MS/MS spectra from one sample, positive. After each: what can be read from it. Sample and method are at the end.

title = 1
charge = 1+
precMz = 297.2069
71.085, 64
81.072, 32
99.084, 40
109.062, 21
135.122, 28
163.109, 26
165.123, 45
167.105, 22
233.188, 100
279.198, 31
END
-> Ion formula probably C17H29O4+. RT = 1527 s

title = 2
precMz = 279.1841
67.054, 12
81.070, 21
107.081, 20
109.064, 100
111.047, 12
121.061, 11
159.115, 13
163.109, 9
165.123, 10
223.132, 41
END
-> No annotation. RT = 1533 s

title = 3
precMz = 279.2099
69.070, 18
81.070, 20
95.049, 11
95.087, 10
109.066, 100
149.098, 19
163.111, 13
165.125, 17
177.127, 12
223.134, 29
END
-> By mass alone: 95.087 C7H11+, 69.070 C5H9+. RT = 1534 s

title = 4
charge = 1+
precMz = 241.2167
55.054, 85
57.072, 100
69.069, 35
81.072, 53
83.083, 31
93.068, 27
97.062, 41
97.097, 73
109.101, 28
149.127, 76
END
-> The ion is C15H29O2+. Some main peaks are unassigned, so the spectrum may be mixed. RT = 1534 s

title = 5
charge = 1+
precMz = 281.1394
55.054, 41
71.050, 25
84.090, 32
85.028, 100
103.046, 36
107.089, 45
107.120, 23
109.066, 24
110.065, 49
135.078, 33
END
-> Ion formula probably C15H21O5+. Some main peaks are unassigned, so the spectrum may be mixed. RT = 1536 s

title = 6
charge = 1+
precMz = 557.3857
93.068, 11 [C7H9+]
109.065, 39 [C7H9O+]
123.081, 12 [C8H11O+]
123.117, 11 [C9H15+]
133.097, 14
163.115, 14
185.154, 17 [C11H21O2+]
223.135, 71
261.185, 41 [C17H25O2+]
279.196, 100 [C17H27O3+]
END
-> Ion formula probably C34H53O6+. RT = 1539 s

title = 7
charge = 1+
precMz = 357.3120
74.023, 8 [C2H4NO2+]
84.080, 92 [C5H10N+]
109.101, 8 [C8H13+]
115.087, 12 [C5H11N2O+]
129.099, 100
130.085, 76 [C6H12NO2+]
147.110, 46
315.079, 3
340.291, 4
END
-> The ion is C20H41N2O3+. RT = 1540 s

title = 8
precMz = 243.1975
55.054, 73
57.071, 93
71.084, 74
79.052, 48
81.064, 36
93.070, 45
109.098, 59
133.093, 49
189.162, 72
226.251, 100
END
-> Ion formula probably C14H27O3+. This scan alone may not settle the call. RT = 1540 s

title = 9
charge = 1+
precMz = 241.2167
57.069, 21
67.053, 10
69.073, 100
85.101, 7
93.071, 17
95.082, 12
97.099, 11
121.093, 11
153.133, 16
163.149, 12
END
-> Ion formula probably C15H29O2+. Some main peaks are unassigned, so the spectrum may be mixed. RT = 1547 s

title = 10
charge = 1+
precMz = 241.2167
55.966, 4
57.071, 50 [C4H9+]
65.037, 14 [C5H5+]
81.066, 27
83.087, 100 [C6H11+]
95.085, 47 [C7H11+]
99.079, 32 [C6H11O+]
107.084, 23 [C8H11+]
121.101, 34 [C9H13+]
125.097, 22 [C8H13O+]
END
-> Likely formula C15H28O2 ([M+H]+, ion C15H29O2+). RT = 1549 s.
Structure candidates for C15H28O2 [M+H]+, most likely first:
Menthyl isovalerate, CC(C)CC(=O)OC1CC(C)CCC1C(C)C, p=44%
none of these, p=56%

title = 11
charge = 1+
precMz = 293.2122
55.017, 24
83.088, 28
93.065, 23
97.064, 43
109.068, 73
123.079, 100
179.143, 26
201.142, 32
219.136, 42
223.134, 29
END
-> Ion formula probably C18H29O3+. RT = 1562 s

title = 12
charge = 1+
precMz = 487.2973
57.068, 18
71.086, 5 [C5H11+]
89.060, 100 [C4H9O2+]
91.074, 3
117.085, 9
123.078, 6
133.085, 45 [C6H13O3+]
169.193, 7 [C12H25+]
305.714, 4
END
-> [M+H]+ of C22H46O9S; a weak lead is C12-alkyl-5-ethoxy-sulfate, CCCCCCCCCCCCOCCOCCOCCOCCOCCOS(=O)(=O)O or something close to it. RT = 1563 s.
Structure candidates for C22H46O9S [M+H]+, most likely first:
C12-alkyl-5-ethoxy-sulfate, CCCCCCCCCCCCOCCOCCOCCOCCOCCOS(=O)(=O)O, p=64%
none of these, p=36%

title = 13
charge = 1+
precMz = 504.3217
57.069, 20 [C4H9+]
71.049, 3
71.086, 11 [C5H11+]
85.100, 26 [C6H13+]
89.060, 100 [C4H9O2+]
97.102, 10 [C7H13+]
124.989, 4 [C2H5O4S+]
133.085, 39 [C6H13O3+]
151.091, 13
239.142, 3
END
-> Ion formula probably C22H50NO9S+. This scan alone may not settle the call. RT = 1563 s.
Structure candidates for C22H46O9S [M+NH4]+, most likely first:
C12-alkyl-5-ethoxy-sulfate, CCCCCCCCCCCCOCCOCCOCCOCCOCCOS(=O)(=O)O, p=41%
none of these, p=59%

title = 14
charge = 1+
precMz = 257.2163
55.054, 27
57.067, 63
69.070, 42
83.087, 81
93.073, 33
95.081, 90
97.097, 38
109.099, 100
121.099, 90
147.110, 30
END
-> By mass alone: 55.054 C4H7+. RT = 1563 s

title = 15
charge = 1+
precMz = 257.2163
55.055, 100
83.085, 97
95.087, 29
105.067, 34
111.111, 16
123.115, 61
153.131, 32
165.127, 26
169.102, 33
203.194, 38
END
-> By mass alone: 55.055 C4H7+. RT = 1564 s

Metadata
Organism or sample type: Streptomyces sp.
MS platform: 6530A Q-TOF LC/MS
Study design: Extracts of environmental Streptomyces and Nocardia actinobacterial isolates from Mexico were profiled by LC-MS/MS for natural products discovery. The design is a survey of isolates without treatment groups.
Latitude and longitude as deposited: 18.06 N, 89.48 W
Strain: KL111A
Project: Mexican Actinobacterial Isolates
Accession: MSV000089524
